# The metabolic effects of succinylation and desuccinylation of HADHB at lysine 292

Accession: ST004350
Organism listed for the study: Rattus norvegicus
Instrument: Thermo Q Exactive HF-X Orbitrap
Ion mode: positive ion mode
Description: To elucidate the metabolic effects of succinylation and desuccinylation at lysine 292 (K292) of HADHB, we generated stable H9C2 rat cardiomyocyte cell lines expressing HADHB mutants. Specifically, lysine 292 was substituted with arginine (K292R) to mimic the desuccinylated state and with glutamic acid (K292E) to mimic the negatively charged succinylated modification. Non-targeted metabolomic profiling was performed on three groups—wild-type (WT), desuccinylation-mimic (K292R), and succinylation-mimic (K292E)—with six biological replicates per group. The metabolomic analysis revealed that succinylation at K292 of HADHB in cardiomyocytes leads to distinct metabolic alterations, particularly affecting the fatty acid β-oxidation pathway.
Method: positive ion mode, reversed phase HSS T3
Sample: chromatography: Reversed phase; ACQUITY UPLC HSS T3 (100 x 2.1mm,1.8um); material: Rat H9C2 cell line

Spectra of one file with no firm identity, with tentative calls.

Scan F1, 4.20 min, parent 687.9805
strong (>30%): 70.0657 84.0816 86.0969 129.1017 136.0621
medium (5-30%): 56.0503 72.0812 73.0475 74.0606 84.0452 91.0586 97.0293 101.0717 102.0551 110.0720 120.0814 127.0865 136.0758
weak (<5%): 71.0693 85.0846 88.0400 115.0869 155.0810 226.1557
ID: Small ions: 136.0621 C5H6N5+, 120.0814 C8H10N+, 110.0720 C5H8N3+, 102.0551 C4H8NO2+, 101.0717 C4H9N2O+, 97.0293 C5H5O2+, 86.0969 C5H12N+, 84.0816 C5H10N+, 84.0452 C4H6NO+, 74.0606 C3H8NO+, 72.0812 C4H10N+, 70.0657 C4H8N+. Often a marker: 136.0621 (protonated adenine), 120.0814 (phenylalanine immonium), 110.0720 (histidine immonium); isomers are possible.

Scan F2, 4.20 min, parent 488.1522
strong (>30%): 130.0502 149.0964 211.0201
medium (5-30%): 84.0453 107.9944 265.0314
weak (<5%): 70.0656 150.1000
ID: Small ions: 149.0964 C10H13O+, 130.0502 C5H8NO3+, 84.0453 C4H6NO+.

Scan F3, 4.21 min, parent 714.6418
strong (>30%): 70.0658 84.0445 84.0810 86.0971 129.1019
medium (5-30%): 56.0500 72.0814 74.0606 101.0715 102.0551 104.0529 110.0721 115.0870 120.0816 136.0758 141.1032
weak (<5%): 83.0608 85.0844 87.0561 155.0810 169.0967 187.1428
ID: Small ions: 141.1032 C7H13N2O+, 136.0758 C8H10NO+, 120.0816 C8H10N+, 115.0870 C5H11N2O+, 110.0721 C5H8N3+, 102.0551 C4H8NO2+, 101.0715 C4H9N2O+, 86.0971 C5H12N+, 84.0810 C5H10N+, 84.0445 C4H6NO+, 74.0606 C3H8NO+, 72.0814 C4H10N+, 70.0658 C4H8N+, 56.0500 C3H6N+. Often a marker: 110.0721 (histidine immonium), 86.0971 (leucine or isoleucine immonium), 84.0810 (lysine or pipecolate immonium); isomers are possible.

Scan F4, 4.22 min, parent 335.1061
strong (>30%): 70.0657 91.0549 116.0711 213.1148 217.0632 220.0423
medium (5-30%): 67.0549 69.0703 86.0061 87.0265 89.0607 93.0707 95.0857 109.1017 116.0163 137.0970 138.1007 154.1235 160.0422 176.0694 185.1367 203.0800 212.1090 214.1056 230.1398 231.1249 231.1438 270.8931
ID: The ion is C16H19N2O4S+. Class: Peptidomimetics.
Fragment ions: 213.1148: C14H15NO+• | 137.0970: C9H13O+ | 116.0711: C5H10NO2+ | 116.0163: C4H6NOS+ | 109.1017: C8H13+ | 95.0857: C7H11+ | 93.0707: C7H9+ | 91.0549: C7H7+ | 87.0265: C4H7S+ | 86.0061: C3H4NS+ | 70.0657: C4H8N+ | 69.0703: C5H9+ | 67.0549: C5H7+

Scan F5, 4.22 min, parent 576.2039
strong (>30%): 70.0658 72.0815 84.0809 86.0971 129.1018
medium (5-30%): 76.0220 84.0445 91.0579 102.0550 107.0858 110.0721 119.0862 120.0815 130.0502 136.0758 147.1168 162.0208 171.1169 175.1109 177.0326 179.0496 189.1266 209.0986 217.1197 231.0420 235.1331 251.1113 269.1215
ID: Small ions: 171.1169 C13H15+, 130.0502 C5H8NO3+, 120.0815 C8H10N+, 119.0862 C9H11+, 110.0721 C5H8N3+, 107.0858 C8H11+, 102.0550 C4H8NO2+, 86.0971 C5H12N+, 84.0809 C5H10N+, 84.0445 C4H6NO+, 72.0815 C4H10N+, 70.0658 C4H8N+. Often a marker: 120.0815 (phenylalanine immonium), 110.0721 (histidine immonium), 86.0971 (leucine or isoleucine immonium); isomers are possible.

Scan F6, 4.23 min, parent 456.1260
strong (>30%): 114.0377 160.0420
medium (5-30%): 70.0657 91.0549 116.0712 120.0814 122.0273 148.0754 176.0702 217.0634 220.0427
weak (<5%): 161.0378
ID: The ion is C19H26N3O6S2+. Class: Carboxylic acids and derivatives.
Fragment ions: 220.0427: C11H10NO2S+ | 161.0378: C5H9N2O2S+ | 148.0754: C9H10NO+ | 122.0273: C3H8NO2S+ | 120.0814: C8H10N+ | 116.0712: C5H10NO2+ | 114.0377: C5H8NS+ | 91.0549: C7H7+ | 70.0657: C4H8N+

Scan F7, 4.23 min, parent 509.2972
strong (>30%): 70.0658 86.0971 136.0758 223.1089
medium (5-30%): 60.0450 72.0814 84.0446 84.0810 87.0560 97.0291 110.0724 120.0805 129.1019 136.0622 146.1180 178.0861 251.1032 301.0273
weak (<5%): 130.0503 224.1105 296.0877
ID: Small ions: 146.1180 C7H16NO2+, 136.0758 C8H10NO+, 136.0622 C5H6N5+, 97.0291 C5H5O2+, 87.0560 C3H7N2O+, 86.0971 C5H12N+, 84.0810 C5H10N+, 84.0446 C4H6NO+, 72.0814 C4H10N+, 70.0658 C4H8N+, 60.0450 C2H6NO+. Often a marker: 136.0758 (tyrosine immonium), 84.0810 (lysine or pipecolate immonium), 70.0658 (proline immonium); isomers are possible.

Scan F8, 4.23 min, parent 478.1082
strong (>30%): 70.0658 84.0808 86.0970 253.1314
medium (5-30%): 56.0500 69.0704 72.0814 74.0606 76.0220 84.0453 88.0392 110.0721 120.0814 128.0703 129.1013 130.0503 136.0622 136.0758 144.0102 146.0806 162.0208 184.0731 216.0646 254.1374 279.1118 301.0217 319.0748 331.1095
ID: Tentatively benzylpenicilloyl-cysteine, CC1(C)SC(C(NC(=O)Cc2ccccc2)C(=O)NC(CS)C(=O)O)NC1C(=O)O or a related isomer (C19H25N3O6S2, [M+Na]+). Class: Carboxylic acids and derivatives. Another ion of the same compound would help confirm this.
Fragment ions: 331.1095: C15H20N2NaO3S+ | 319.0748: C13H16N2NaO4S+ | 301.0217: C12H13O5S2+ | 279.1118: C15H16N2NaO2+ | 253.1314: C14H18N2NaO+ | 162.0208: C3H9NNaO3S+ | 144.0102: C3H7NNaO2S+ | 136.0758: C8H10NO+ | 130.0503: C5H8NO3+ | 128.0703: C6H10NO2+ | 120.0814: C8H10N+ | 110.0721: C5H8N3+ | 88.0392: C3H6NO2+ | 86.0970: C5H12N+ | 84.0808: C5H10N+ | 84.0453: C4H6NO+ | 76.0220: C2H6NS+ | 74.0606: C3H8NO+ | 72.0814: C4H10N+ | 70.0658: C4H8N+ | 69.0704: C5H9+ | 56.0500: C3H6N+

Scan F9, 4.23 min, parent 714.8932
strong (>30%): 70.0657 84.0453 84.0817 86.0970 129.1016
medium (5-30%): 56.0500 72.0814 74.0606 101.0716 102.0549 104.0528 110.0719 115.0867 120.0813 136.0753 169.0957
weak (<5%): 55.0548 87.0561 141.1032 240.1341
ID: Small ions: 120.0813 C8H10N+, 115.0867 C5H11N2O+, 110.0719 C5H8N3+, 102.0549 C4H8NO2+, 101.0716 C4H9N2O+, 86.0970 C5H12N+, 84.0817 C5H10N+, 84.0453 C4H6NO+, 74.0606 C3H8NO+, 72.0814 C4H10N+, 70.0657 C4H8N+, 56.0500 C3H6N+. Often a marker: 110.0719 (histidine immonium), 86.0970 (leucine or isoleucine immonium), 84.0817 (lysine or pipecolate immonium); isomers are possible.

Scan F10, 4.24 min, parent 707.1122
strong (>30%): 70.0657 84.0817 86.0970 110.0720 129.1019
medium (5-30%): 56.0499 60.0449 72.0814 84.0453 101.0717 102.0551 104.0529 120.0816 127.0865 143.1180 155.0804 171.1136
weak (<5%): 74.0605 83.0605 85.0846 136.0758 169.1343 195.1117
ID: Small ions: 171.1136 C8H15N2O2+, 120.0816 C8H10N+, 110.0720 C5H8N3+, 102.0551 C4H8NO2+, 101.0717 C4H9N2O+, 86.0970 C5H12N+, 84.0817 C5H10N+, 84.0453 C4H6NO+, 72.0814 C4H10N+, 70.0657 C4H8N+, 60.0449 C2H6NO+, 56.0499 C3H6N+. Often a marker: 110.0720 (histidine immonium), 86.0970 (leucine or isoleucine immonium), 84.0817 (lysine or pipecolate immonium); isomers are possible.

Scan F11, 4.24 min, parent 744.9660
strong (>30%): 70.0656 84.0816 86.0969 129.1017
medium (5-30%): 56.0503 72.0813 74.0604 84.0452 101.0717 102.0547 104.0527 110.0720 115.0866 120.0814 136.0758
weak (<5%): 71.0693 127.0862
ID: Small ions: 120.0814 C8H10N+, 115.0866 C5H11N2O+, 110.0720 C5H8N3+, 101.0717 C4H9N2O+, 86.0969 C5H12N+, 84.0816 C5H10N+, 84.0452 C4H6NO+, 74.0604 C3H8NO+, 72.0813 C4H10N+, 70.0656 C4H8N+. Often a marker: 120.0814 (phenylalanine immonium), 110.0720 (histidine immonium), 86.0969 (leucine or isoleucine immonium); isomers are possible.

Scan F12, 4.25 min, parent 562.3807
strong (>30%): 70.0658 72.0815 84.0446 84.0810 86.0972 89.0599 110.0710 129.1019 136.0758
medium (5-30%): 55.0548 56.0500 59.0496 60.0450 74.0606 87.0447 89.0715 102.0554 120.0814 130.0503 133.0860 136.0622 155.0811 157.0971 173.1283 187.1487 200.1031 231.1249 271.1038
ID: Small ions: 136.0758 C8H10NO+, 136.0622 C5H6N5+, 133.0860 C6H13O3+, 130.0503 C5H8NO3+, 120.0814 C8H10N+, 102.0554 C4H8NO2+, 89.0715 C3H9N2O+, 89.0599 C4H9O2+, 87.0447 C4H7O2+, 86.0972 C5H12N+, 84.0810 C5H10N+, 84.0446 C4H6NO+, 74.0606 C3H8NO+, 72.0815 C4H10N+, 70.0658 C4H8N+, 60.0450 C2H6NO+, 59.0496 C3H7O+, 56.0500 C3H6N+, 55.0548 C4H7+. Often a marker: 136.0758 (tyrosine immonium), 120.0814 (phenylalanine immonium), 89.0599 (polyethylene glycol unit); isomers are possible.

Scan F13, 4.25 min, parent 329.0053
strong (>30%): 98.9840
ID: Best ion formula, uncertain: C9H19Cl3O4P+. What was isolated is the M+2 isotope of that ion.

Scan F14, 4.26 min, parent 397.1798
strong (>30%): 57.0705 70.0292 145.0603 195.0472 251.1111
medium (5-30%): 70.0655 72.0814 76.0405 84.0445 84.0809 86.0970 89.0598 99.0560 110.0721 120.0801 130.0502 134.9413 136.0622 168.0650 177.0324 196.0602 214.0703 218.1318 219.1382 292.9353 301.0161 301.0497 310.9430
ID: Small ions: 136.0622 C5H6N5+, 130.0502 C5H8NO3+, 110.0721 C5H8N3+, 99.0560 C4H7N2O+, 89.0598 C4H9O2+, 86.0970 C5H12N+, 84.0809 C5H10N+, 84.0445 C4H6NO+, 72.0814 C4H10N+, 70.0655 C4H8N+, 70.0292 C3H4NO+, 57.0705 C4H9+. Often a marker: 136.0622 (protonated adenine), 86.0970 (leucine or isoleucine immonium), 70.0655 (proline immonium); isomers are possible.

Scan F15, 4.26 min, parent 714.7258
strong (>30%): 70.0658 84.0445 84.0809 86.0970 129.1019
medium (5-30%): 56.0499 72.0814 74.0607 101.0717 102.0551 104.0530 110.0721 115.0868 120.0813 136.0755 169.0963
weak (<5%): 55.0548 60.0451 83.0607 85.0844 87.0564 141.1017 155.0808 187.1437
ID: Small ions: 120.0813 C8H10N+, 115.0868 C5H11N2O+, 110.0721 C5H8N3+, 102.0551 C4H8NO2+, 101.0717 C4H9N2O+, 86.0970 C5H12N+, 84.0809 C5H10N+, 84.0445 C4H6NO+, 74.0607 C3H8NO+, 72.0814 C4H10N+, 70.0658 C4H8N+, 56.0499 C3H6N+. Often a marker: 110.0721 (histidine immonium), 86.0970 (leucine or isoleucine immonium), 84.0809 (lysine or pipecolate immonium); isomers are possible.

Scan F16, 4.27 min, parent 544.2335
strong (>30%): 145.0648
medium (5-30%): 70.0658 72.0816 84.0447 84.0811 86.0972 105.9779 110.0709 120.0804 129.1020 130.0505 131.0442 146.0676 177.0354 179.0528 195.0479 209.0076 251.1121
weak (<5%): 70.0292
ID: Small ions: 130.0505 C5H8NO3+, 86.0972 C5H12N+, 84.0811 C5H10N+, 84.0447 C4H6NO+, 72.0816 C4H10N+, 70.0658 C4H8N+. Often a marker: 86.0972 (leucine or isoleucine immonium), 84.0811 (lysine or pipecolate immonium), 70.0658 (proline immonium); isomers are possible.

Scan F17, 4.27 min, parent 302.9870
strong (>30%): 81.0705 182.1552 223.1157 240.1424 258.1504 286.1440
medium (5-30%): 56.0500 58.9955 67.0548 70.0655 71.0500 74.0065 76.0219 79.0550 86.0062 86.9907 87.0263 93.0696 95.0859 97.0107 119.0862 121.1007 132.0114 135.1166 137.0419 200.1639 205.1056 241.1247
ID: Small ions: 95.0859 C7H11+, 81.0705 C6H9+, 79.0550 C6H7+, 71.0500 C4H7O+, 70.0655 C4H8N+, 67.0548 C5H7+, 56.0500 C3H6N+. Often a marker: 70.0655 (proline immonium); isomers are possible.

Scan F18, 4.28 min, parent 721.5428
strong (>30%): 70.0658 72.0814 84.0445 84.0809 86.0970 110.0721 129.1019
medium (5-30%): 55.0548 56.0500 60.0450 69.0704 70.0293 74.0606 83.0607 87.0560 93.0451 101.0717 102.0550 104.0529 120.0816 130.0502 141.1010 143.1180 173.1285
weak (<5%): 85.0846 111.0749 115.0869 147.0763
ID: Small ions: 130.0502 C5H8NO3+, 120.0816 C8H10N+, 110.0721 C5H8N3+, 102.0550 C4H8NO2+, 101.0717 C4H9N2O+, 93.0451 C5H5N2+, 87.0560 C3H7N2O+, 86.0970 C5H12N+, 84.0809 C5H10N+, 84.0445 C4H6NO+, 83.0607 C4H7N2+, 74.0606 C3H8NO+, 72.0814 C4H10N+, 70.0658 C4H8N+, 70.0293 C3H4NO+, 69.0704 C5H9+, 60.0450 C2H6NO+, 56.0500 C3H6N+, 55.0548 C4H7+. Often a marker: 110.0721 (histidine immonium), 86.0970 (leucine or isoleucine immonium), 84.0809 (lysine or pipecolate immonium); isomers are possible.

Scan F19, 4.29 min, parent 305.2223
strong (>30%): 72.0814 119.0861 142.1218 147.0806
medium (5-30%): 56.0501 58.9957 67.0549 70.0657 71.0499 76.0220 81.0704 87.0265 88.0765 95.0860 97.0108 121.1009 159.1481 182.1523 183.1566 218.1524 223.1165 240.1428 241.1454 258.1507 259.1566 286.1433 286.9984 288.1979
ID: Best ion formula, uncertain: C18H29N2O2+.
Fragment ions: 288.1979: C18H26NO2+ loss of NH3 | 147.0806: C10H11O+ | 121.1009: C9H13+ | 119.0861: C9H11+ | 95.0860: C7H11+ | 88.0765: C4H10NO+ | 81.0704: C6H9+ | 72.0814: C4H10N+ | 71.0499: C4H7O+ | 70.0657: C4H8N+ | 67.0549: C5H7+ | 56.0501: C3H6N+
